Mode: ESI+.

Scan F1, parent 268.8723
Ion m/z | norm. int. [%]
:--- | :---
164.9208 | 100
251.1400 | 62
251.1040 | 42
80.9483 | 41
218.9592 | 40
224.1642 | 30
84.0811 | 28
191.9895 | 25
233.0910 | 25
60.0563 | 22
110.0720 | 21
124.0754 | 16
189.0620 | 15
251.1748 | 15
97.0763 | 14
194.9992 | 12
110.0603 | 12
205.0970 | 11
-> Reads as inorganic or metal-containing ion. A better scan would help confirm this. Confidence 0.78. tR 0.8 min.

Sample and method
Source given for the study: environmental samples
Instrument: Q Exactive HF
Preparation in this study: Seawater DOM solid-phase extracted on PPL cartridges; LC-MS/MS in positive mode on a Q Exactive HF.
Material: seawater dissolved organic matter
Method: LC-MS/MS positive mode, Q Exactive HF
Setting: incubation experiment E2
Extract: PPL solid-phase extraction
Title: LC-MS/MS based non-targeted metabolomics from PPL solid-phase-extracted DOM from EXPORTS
Tags: DOM, LC-MS/MS
MassIVE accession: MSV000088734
